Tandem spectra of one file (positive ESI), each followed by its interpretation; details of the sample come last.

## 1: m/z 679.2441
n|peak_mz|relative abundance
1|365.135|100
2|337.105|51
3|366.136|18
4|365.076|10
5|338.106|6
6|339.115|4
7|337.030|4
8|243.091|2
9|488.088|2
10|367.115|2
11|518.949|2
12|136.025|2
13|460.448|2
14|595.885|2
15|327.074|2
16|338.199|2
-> Ion C35H35N8O5S+, likely [M+H]+ of C35H34N8O5S; structure open. A better scan would help confirm this. Estimated probability 0.74. Retention 13.0 min.
Candidates for C35H34N8O5S [M+H]+, with the chance of each: [C-]#[N+]C(=Cc1cc2c(s1)-c1ccc(N(C)CCOC(=O)NCc3ccc(COc4nc(N)nc5nc[nH]c45)cc3)cc1C2(C)C)C(=O)OC (0.22); COC(=O)C(C#N)=Cc1cc2c(s1)-c1ccc(N(C)CCOC(=O)NCc3ccc(COc4nc(N)nc5nc[nH]c45)cc3)cc1C2(C)C (0.11); not listed (0.67)

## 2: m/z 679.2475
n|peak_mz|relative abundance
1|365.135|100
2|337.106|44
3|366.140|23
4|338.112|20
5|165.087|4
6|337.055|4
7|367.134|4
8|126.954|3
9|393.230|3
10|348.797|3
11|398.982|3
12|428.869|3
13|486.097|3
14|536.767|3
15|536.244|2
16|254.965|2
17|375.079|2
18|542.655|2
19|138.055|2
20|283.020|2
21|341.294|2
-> Ion formula probably C35H35N8O5S+. A better scan would help confirm this. Estimated probability 0.67. Retention 13.0 min.
Candidates for C35H34N8O5S [M+H]+, with the chance of each: [C-]#[N+]C(=Cc1cc2c(s1)-c1ccc(N(C)CCOC(=O)NCc3ccc(COc4nc(N)nc5nc[nH]c45)cc3)cc1C2(C)C)C(=O)OC (0.13); COC(=O)C(C#N)=Cc1cc2c(s1)-c1ccc(N(C)CCOC(=O)NCc3ccc(COc4nc(N)nc5nc[nH]c45)cc3)cc1C2(C)C (0.07); not listed (0.80)

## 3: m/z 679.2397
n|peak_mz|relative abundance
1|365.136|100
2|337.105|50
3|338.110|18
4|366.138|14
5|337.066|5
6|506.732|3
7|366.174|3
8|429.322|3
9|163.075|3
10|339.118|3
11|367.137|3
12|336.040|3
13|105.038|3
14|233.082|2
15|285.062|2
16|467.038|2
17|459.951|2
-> Ion formula probably C35H35N8O5S+. A better scan would help confirm this. Estimated probability 0.67. Retention 12.7 min.
Candidates for C35H34N8O5S [M+H]+, with the chance of each: [C-]#[N+]C(=Cc1cc2c(s1)-c1ccc(N(C)CCOC(=O)NCc3ccc(COc4nc(N)nc5nc[nH]c45)cc3)cc1C2(C)C)C(=O)OC (0.19); COC(=O)C(C#N)=Cc1cc2c(s1)-c1ccc(N(C)CCOC(=O)NCc3ccc(COc4nc(N)nc5nc[nH]c45)cc3)cc1C2(C)C (0.07); not listed (0.74)

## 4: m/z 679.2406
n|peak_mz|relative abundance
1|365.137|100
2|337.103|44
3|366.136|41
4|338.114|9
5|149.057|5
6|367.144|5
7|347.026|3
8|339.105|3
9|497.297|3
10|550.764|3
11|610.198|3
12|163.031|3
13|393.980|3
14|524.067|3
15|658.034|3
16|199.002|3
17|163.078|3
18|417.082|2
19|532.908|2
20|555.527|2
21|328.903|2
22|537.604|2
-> Ion formula probably C35H35N8O5S+. A better scan would help confirm this. Estimated probability 0.60. Retention 12.9 min.
Candidates for C35H34N8O5S [M+H]+, with the chance of each: [C-]#[N+]C(=Cc1cc2c(s1)-c1ccc(N(C)CCOC(=O)NCc3ccc(COc4nc(N)nc5nc[nH]c45)cc3)cc1C2(C)C)C(=O)OC (0.17); COC(=O)C(C#N)=Cc1cc2c(s1)-c1ccc(N(C)CCOC(=O)NCc3ccc(COc4nc(N)nc5nc[nH]c45)cc3)cc1C2(C)C (0.06); not listed (0.77)

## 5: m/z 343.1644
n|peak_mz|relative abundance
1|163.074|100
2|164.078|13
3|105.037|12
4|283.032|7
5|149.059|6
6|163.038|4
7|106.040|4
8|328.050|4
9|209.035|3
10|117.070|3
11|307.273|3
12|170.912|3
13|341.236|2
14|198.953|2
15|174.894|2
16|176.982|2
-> Formula candidates: C19H23N2O4+ (score 0.49, explains 43%). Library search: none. Retention 12.8 min.

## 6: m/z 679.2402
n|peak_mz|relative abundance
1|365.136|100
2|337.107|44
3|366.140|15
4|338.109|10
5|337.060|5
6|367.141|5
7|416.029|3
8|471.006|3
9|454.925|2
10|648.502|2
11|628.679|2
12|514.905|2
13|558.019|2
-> Ion formula probably C35H35N8O5S+. A better scan would help confirm this. Estimated probability 0.72. Retention 12.8 min.
Candidates for C35H34N8O5S [M+H]+, with the chance of each: [C-]#[N+]C(=Cc1cc2c(s1)-c1ccc(N(C)CCOC(=O)NCc3ccc(COc4nc(N)nc5nc[nH]c45)cc3)cc1C2(C)C)C(=O)OC (0.19); COC(=O)C(C#N)=Cc1cc2c(s1)-c1ccc(N(C)CCOC(=O)NCc3ccc(COc4nc(N)nc5nc[nH]c45)cc3)cc1C2(C)C (0.11); not listed (0.70)

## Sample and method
Organism or sample type: Homo sapiens
Instrument: maXis
Study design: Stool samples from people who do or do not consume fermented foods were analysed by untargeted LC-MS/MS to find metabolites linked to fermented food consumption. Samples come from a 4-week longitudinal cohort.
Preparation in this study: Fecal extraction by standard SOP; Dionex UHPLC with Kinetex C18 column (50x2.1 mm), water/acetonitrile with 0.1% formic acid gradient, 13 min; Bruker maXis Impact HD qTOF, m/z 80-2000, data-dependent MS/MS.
Material: feces
Project: Danone fermentation study
